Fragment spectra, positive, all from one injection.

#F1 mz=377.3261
293.224(4)
251.179(3)
227.199(4)
225.163(3)
211.147(3)
195.122(63) C8H19O5+
177.111(13)
157.100(4)
151.096(21) C6H15O4+
133.085(79)
130.086(6)
109.101(3)
107.070(17) C4H11O3+
89.059(100)
85.101(23) C6H13+
81.069(3)
71.085(22) C5H11+
57.070(11) C4H9+
Tentatively 2-[2-[2-(2-tridecoxyethoxy)ethoxy]ethoxy]ethanol, CCCCCCCCCCCCCOCCOCCOCCOCCO or a related isomer (C21H44O5, [M+H]+). Likely class: Organooxygen compounds. Confidence 0.57. Elutes at 619 s.
Structure candidates for C21H44O5 [M+H]+, most likely first: 2-[2-[2-(2-tridecoxyethoxy)ethoxy]ethoxy]ethanol, CCCCCCCCCCCCCOCCOCCOCCOCCO: 0.57; something else: 0.43

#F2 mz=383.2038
383.203(100) C18H32NaO7+ (precursor)
328.144(4)
327.140(22) C14H24NaO7+ (loss of C4H8)
282.139(1)
281.135(7) C13H22NaO5+
271.078(1) C10H16NaO7+
268.123(1)
267.120(11) C12H20NaO5+
253.067(1) C10H14NaO6+
225.072(1) C9H14NaO5+
211.057(1)
207.062(1) C9H12NaO4+
Likely Tributyl citrate, CCCCOC(=O)CC(O)(CC(=O)OCCCC)C(=O)OCCCC (C18H32O7, [M+Na]+). Likely class: Carboxylic acids and derivatives. Confidence 0.87. Elutes at 582 s.
Structure candidates for C18H32O7 [M+Na]+, most likely first: Tributyl citrate, CCCCOC(=O)CC(O)(CC(=O)OCCCC)C(=O)OCCCC: 0.87; tris(2-methylpropyl) 2-hydroxypropane-1,2,3-tricarboxylate, CC(C)COC(=O)CC(O)(CC(=O)OCC(C)C)C(=O)OCC(C)C: 0.06; something else: 0.07

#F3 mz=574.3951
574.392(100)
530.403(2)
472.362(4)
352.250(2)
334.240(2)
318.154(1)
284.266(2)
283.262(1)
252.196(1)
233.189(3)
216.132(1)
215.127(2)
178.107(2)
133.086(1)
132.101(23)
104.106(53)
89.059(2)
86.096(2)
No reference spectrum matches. No formula scored well. Low-mass fragments fit 132.101 C6H14NO2+, 104.106 C5H14NO+. Possible markers: 104.106 (choline). Elutes at 565 s.

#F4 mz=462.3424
462.341(100) C24H48NO7+ (precursor)
133.105(1)
132.101(15) C6H14NO2+
105.110(3)
104.106(52) C5H14NO+
86.096(1)
Tentatively LDGCC 14:0, CCCCCCCCCCCCCC(=O)OCC(O)COC(OCC[N+](C)(C)C)C(=O)[O-] or a related isomer (C24H47NO7, [M+H]+). Confidence 0.63. Elutes at 520 s.
Structure candidates for C24H47NO7 [M+H]+, most likely first: LDGCC 14:0, CCCCCCCCCCCCCC(=O)OCC(O)COC(OCC[N+](C)(C)C)C(=O)[O-]: 0.63; something else: 0.37

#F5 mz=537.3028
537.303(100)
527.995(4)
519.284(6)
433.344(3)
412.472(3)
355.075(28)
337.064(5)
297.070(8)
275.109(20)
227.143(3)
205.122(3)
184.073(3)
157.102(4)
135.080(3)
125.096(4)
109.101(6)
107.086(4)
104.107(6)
Composition C27H46NaO9+; not identified further. This scan alone may not settle the call. Elutes at 520 s.

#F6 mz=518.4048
518.404(100) C28H56NO7+ (precursor)
482.383(2) C28H52NO5+ (loss of 2 H2O)
379.320(1)
264.168(1)
263.165(1)
252.144(1)
176.055(1)
132.101(12) C6H14NO2+
130.049(1)
104.106(39) C5H14NO+
86.096(1)
Tentatively LDGCC 18:0, CCCCCCCCCCCCCCCCCC(=O)OCC(O)COC(OCC[N+](C)(C)C)C(=O)[O-] or a related isomer (C28H55NO7, [M+H]+). Confidence 0.60. Elutes at 580 s.
Structure candidates for C28H55NO7 [M+H]+, most likely first: LDGCC 18:0, CCCCCCCCCCCCCCCCCC(=O)OCC(O)COC(OCC[N+](C)(C)C)C(=O)[O-]: 0.60; something else: 0.40

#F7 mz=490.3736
490.372(100) C26H52NO7+ (precursor)
133.105(1)
132.102(19) C6H14NO2+
105.110(5)
104.107(69) C5H14NO+
86.096(2)
Likely LDGCC 16:0, CCCCCCCCCCCCCCCC(=O)OCC(O)COC(OCC[N+](C)(C)C)C(=O)[O-] or a close isomer (C26H51NO7, [M+H]+). Confidence 0.84. Elutes at 551 s.
Structure candidates for C26H51NO7 [M+H]+, most likely first: LDGCC 16:0, CCCCCCCCCCCCCCCC(=O)OCC(O)COC(OCC[N+](C)(C)C)C(=O)[O-]: 0.84; something else: 0.16

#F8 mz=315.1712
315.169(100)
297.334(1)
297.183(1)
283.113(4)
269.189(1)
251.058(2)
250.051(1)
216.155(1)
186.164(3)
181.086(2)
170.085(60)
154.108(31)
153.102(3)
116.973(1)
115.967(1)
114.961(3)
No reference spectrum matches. No formula scored well. Low-mass fragments fit 154.108 C6H12N5+, 153.102 C8H13N2O+. Elutes at 560 s.

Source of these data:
Source given for the study: environmental samples
Acquired on: LTQ Orbitrap Elite
Study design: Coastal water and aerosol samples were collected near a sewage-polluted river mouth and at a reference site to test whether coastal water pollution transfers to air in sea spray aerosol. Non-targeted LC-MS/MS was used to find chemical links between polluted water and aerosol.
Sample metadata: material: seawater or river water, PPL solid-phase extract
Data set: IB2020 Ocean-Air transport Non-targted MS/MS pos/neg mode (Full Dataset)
